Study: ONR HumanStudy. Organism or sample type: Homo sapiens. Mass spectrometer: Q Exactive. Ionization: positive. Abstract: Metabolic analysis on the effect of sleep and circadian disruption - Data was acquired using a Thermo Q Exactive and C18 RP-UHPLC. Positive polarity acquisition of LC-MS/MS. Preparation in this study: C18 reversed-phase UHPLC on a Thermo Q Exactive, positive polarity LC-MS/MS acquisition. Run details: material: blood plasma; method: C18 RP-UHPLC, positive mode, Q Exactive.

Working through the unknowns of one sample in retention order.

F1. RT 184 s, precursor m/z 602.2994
84.045:6.3%(C4H6NO+) 126.055:44.3%(C6H8NO2+) 133.101:4.4%(C10H13+) 138.055:100.0%(C7H8NO2+) 139.060:5.8% 141.917:4.0%
144.067:26.3% 150.941:3.7% 168.065:34.9%(C8H10NO3+) 186.076:35.2%(C8H12NO4+) 204.087:78.1%(C8H14NO5+) 258.137:3.7%
422.475:4.1%
Annotation: Ion formula probably C29H48NO10S+. Estimated probability 0.61.

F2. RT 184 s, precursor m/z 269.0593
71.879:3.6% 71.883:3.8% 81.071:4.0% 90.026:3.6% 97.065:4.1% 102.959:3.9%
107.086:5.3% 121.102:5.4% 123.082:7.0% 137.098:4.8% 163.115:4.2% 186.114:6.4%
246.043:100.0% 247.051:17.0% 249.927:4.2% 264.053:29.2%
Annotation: Fragments with one fitting formula: 121.102 C9H13+, 107.086 C8H11+.

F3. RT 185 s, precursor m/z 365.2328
58.066:8.6% 81.071:11.9%(C6H9+) 93.070:10.1%(C7H9+) 95.086:8.7%(C7H11+) 120.082:7.1% 121.066:10.1%
133.102:8.6%(C10H13+) 135.118:8.7% 147.119:9.2% 149.134:13.9% 161.097:9.7% 162.103:8.2%
173.097:7.0% 175.113:13.6% 225.166:10.4% 243.177:11.2% 265.196:11.7%(C20H25+) 269.191:14.4%(C19H25O+ loss of C2H8O4)
293.192:9.6% 299.205:27.1% 311.205:40.9% 312.205:10.4% 317.215:11.0% 329.211:100.0%(C21H29O3+ loss of 2 H2O)
330.218:24.0%(C21H30O3+•) 343.884:13.6% 347.221:93.4%(C21H31O4+ loss of H2O) 348.231:36.1%(C21H32O4+•)
Annotation: C21H33O5+; most likely C21H32O5 as [M+H]+. No structure assigned. This scan alone may not settle the call. Estimated probability 0.75.
Chance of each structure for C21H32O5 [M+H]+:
20alpha-Dihydrocortisol, CC12CCC(=O)C=C1CCC1C2C(O)CC2(C)C1CCC2(O)C(O)CO: 0.34
CC12C=CC(=O)CC1CCC1C2C(O)CC2(C)C1CCC2(O)C(O)CO: 0.05
not listed: 0.61

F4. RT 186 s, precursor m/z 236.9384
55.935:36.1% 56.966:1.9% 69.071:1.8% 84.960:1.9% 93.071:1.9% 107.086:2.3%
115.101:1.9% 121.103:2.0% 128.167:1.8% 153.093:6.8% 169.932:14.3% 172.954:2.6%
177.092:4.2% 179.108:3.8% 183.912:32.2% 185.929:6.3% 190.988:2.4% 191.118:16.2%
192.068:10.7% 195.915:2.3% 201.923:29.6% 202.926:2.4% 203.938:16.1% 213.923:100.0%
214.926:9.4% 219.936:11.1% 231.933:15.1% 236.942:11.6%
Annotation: Reads as inorganic or metal-containing ion. Estimated probability 0.80.

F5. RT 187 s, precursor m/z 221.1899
57.071:5.5%(C4H9+) 69.070:8.7%(C5H9+) 71.050:7.0%(C4H7O+) 81.070:52.8%(C6H9+) 90.977:51.1% 93.071:18.3%(C7H9+)
95.086:22.4%(C7H11+) 105.070:28.7%(C8H9+) 107.085:31.2%(C8H11+) 109.102:20.9%(C8H13+) 119.085:61.4%(C9H11+) 121.102:7.4%
123.082:8.3% 123.117:7.9%(C9H15+ loss of C6H10O) 127.112:6.4%(C8H15O+ loss of C7H10) 133.102:9.2% 135.117:75.8%(C10H15+ loss of C5H10O) 147.119:21.7%
149.134:9.4% 161.134:16.3% 174.987:29.6% 176.981:93.1% 177.008:6.3% 194.994:16.2%
198.003:15.1% 199.997:100.0% 203.179:53.8%(C15H23+ loss of H2O) 221.189:46.2%(C15H25O+ (precursor))
Annotation: C15H25O+; most likely C15H24O as [M+H]+. No structure assigned. Estimated probability 0.95.

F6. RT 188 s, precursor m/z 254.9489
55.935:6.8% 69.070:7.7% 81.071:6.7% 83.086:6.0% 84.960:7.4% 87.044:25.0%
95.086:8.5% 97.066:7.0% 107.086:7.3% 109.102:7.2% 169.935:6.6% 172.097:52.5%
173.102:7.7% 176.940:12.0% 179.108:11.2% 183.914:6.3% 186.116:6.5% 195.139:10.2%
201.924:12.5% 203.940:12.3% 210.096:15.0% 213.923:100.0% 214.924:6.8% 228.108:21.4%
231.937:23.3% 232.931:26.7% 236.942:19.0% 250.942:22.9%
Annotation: Reads as inorganic or metal-containing ion. This scan alone may not settle the call. Estimated probability 0.78.

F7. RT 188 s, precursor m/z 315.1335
50.987:2.3% 102.092:3.1% 123.118:3.1% 143.096:2.6% 152.072:3.9% 188.072:2.7%
227.118:100.0%(C14H15N2O+ loss of C3H4O3) 228.125:16.2%(C14H16N2O+•) 232.931:13.1% 241.137:3.7% 250.941:5.5% 253.138:9.9%
255.112:47.5%(C15H15N2O2+ loss of C2H4O2) 256.118:4.1% 268.100:3.2% 269.128:44.5%(C16H17N2O2+ loss of CH2O2) 270.134:3.3% 287.138:40.4%(C16H19N2O3+ loss of CO)
288.144:8.5% 297.122:29.0% 298.129:8.7%
Annotation: C17H19N2O4+; most likely C17H18N2O4 as [M+H]+. No structure assigned. Likely class: Tetrapyrroles and derivatives. Estimated probability 0.80.
Chance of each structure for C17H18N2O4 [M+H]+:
C=CC1=C(C)C(=O)NC1=Cc1[nH]c(C=O)c(CCC(=O)O)c1C: 0.27
C=CC1=C(C)C(=Cc2[nH]c(C=O)c(CCC(=O)O)c2C)NC1=O: 0.06
not listed: 0.67

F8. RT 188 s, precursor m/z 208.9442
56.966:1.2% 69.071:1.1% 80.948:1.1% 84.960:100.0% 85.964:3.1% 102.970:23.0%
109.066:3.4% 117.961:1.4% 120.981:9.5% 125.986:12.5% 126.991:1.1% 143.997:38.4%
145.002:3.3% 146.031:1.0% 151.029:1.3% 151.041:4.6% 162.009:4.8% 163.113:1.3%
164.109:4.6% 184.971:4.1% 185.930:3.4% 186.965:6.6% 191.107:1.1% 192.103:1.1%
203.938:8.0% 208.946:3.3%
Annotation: Reads as inorganic or metal-containing ion. Estimated probability 0.80.

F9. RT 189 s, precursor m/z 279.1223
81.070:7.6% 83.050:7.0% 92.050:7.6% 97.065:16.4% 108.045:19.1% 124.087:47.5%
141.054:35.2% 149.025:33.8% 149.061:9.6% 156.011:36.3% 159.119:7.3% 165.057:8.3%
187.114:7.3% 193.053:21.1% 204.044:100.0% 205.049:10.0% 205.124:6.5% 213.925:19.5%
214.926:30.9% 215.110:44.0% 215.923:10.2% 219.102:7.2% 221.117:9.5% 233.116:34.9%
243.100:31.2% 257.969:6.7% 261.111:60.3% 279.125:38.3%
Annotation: Mass differences fit H2O to 261.111, 2 H2O to 243.100, CH2O2 to 233.116. Fragments with one fitting formula: 124.087 C6H10N3+, 108.045 C6H6NO+, 97.065 C6H9O+, 92.050 C6H6N+, 83.050 C5H7O+, 81.070 C6H9+.

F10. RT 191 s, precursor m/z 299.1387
57.070:2.9%(C4H9+) 58.066:26.6%(C3H8N+) 63.967:1.9% 69.070:3.1%(C5H9+) 71.039:2.4% 72.082:2.1%(C4H10N+)
81.070:3.4%(C6H9+) 83.086:2.4%(C6H11+) 85.029:2.5%(C4H5O2+) 89.061:2.5% 95.086:3.9%(C7H11+) 97.102:2.8%(C7H13+)
105.088:1.9% 109.102:2.2%(C8H13+) 123.118:3.7%(C9H15+) 140.145:11.4% 187.039:8.6%(C11H7O3+) 204.935:3.8%
226.110:2.9%(C14H14N2O+•) 240.128:2.5% 257.132:2.9% 271.146:5.0% 271.995:2.3% 299.138:100.0%(C17H19N2O3+ (precursor))
Annotation: Ion formula probably C17H19N2O3+. This scan alone may not settle the call. Estimated probability 0.71.

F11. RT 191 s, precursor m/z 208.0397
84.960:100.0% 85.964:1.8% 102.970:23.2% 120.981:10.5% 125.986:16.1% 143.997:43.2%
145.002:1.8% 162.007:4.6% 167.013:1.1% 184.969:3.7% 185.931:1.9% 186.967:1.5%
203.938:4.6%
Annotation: Reads as calcium adduct ion (CaC7H10N3O2+). Estimated probability 0.80.

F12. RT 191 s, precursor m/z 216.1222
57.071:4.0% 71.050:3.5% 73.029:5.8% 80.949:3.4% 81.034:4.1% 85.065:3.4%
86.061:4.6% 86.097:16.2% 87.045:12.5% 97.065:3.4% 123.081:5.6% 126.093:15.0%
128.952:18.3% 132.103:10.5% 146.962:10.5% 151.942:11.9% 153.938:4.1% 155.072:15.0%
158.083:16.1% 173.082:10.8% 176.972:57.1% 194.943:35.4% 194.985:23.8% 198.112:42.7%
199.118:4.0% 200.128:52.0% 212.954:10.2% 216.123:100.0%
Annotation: Ion formula probably C10H18NO4+.

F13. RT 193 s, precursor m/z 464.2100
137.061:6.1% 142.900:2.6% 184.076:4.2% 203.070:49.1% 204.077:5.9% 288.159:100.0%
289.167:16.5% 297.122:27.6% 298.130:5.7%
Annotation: Ranked ion formulas (unconfirmed): C26H31N3O3P+, score 0.08.

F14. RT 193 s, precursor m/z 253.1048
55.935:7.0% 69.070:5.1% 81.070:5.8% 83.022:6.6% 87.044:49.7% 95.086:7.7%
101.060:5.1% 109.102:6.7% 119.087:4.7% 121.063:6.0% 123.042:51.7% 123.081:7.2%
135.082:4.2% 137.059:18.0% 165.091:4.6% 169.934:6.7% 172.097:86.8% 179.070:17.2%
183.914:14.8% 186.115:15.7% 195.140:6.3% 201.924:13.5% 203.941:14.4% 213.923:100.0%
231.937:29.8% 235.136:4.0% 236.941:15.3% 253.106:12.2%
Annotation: Ion formula probably C11H18NaO5+. This ion alone may not settle the call. Much of the strong signal is not assigned to this ion.

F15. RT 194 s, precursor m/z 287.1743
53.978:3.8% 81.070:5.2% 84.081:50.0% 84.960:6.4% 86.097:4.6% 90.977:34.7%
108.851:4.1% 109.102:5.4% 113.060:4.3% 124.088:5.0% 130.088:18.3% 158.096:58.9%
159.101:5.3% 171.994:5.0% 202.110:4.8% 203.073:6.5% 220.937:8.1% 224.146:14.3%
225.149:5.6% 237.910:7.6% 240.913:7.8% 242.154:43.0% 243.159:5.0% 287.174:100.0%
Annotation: Mass differences fit CH3NO to 242.154. Fragments with one fitting formula: 158.096 C11H12N+, 113.060 C6H9O2+, 86.097 C5H12N+, 84.081 C5H10N+, 81.070 C6H9+. Possible markers: 84.081 (lysine or pipecolate immonium). Ranked ion formulas (unconfirmed): C17H23N2O2+, score 0.09.

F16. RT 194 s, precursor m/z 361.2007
57.071:6.4%(C4H9+) 81.070:5.3%(C6H9+) 95.086:4.2%(C7H11+) 97.065:10.2%(C6H9O+) 105.071:9.9%(C8H9+) 107.086:4.5%(C8H11+)
119.086:4.4%(C9H11+) 121.065:29.5%(C8H9O+) 121.102:3.9%(C9H13+) 123.081:8.8%(C8H11O+) 133.102:5.0%(C10H13+) 135.082:10.5%
143.086:3.9%(C11H11+) 145.103:9.8% 149.024:5.6% 161.097:3.6%(C11H13O+) 163.111:59.6%(C11H15O+) 164.116:5.6%
241.160:6.1% 265.162:4.5% 267.178:13.4% 283.172:5.3% 297.187:4.1% 301.181:6.2%(C19H25O3+ loss of C2H4O2)
309.187:3.6% 327.200:11.2% 343.195:10.0% 361.200:100.0%(C21H29O5+ (precursor))
Annotation: [M+H]+ of C21H28O5; best candidate, uncertain: Cortisone, CC12CCC(=O)C=C1CCC1C2C(=O)CC2(C)C1CCC2(O)C(=O)CO. Estimated probability 0.55.
Chance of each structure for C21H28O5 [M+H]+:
Cortisone, CC12CCC(=O)C=C1CCC1C2C(=O)CC2(C)C1CCC2(O)C(=O)CO: 0.55
aldosterone hemiacetal, CC12CCC(=O)C=C1CCC1C2C2CC3(C(O)O2)C(C(=O)CO)CCC13: 0.07
Cinerin ii, CC=CCC1=C(C)C(OC(=O)C2C(C=C(C)C(=O)OC)C2(C)C)CC1=O: 0.04
CC12CCC(=O)C=C1CCC1C2C(=O)CC2(CO)C(C(=O)CO)CCC12 (in silico): 0.03
not listed: 0.31

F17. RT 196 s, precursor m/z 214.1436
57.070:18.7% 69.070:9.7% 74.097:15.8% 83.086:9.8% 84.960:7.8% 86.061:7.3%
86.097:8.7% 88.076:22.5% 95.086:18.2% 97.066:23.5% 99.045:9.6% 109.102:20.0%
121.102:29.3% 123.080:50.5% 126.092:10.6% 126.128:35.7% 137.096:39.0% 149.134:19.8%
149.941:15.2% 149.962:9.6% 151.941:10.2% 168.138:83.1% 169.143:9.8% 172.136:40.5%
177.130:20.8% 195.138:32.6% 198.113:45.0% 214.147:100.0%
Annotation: Mass differences fit CH2O2 to 168.138, C3H9NO2 to 123.080. Ranked ion formulas (unconfirmed): C11H20NO3+, score 0.88. Top candidate: [M+H]+ of C11H19NO3. Under C11H20NO3+: fragments: 198.113 C10H16NO3+, 168.138 C10H18NO+, 137.096 C9H13O+, 126.128 C8H16N+, 123.080 C8H11O+, 109.102 C8H13+, 99.045 C5H7O2+, 97.066 C6H9O+, 95.086 C7H11+, 88.076 C4H10NO+, 86.097 C5H12N+, 86.061 C4H8NO+, 83.086 C6H11+, 74.097 C4H12N+, 69.070 C5H9+, 57.070 C4H9+.

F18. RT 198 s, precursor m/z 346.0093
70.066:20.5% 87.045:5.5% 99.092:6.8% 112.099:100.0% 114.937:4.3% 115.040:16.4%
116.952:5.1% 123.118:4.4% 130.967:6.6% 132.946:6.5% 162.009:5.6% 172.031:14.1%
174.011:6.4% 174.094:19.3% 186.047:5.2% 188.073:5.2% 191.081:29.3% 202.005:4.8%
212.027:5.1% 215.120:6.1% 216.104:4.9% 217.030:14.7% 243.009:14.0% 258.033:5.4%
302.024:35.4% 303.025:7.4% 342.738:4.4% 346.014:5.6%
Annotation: Fragments with one fitting formula: 99.092 C5H11N2+, 87.045 C4H7O2+, 70.066 C4H8N+. Possible markers: 70.066 (proline immonium).

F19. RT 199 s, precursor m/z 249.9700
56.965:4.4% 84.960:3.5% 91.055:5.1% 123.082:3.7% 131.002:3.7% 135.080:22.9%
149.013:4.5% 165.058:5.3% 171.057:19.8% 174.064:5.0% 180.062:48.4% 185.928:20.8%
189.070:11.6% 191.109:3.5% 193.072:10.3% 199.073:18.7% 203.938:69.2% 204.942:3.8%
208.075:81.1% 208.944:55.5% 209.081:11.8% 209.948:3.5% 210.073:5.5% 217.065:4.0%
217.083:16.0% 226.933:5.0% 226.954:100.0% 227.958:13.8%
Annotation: Reads as iron adduct ion (FeC5H10N2O4S+). Estimated probability 0.66.
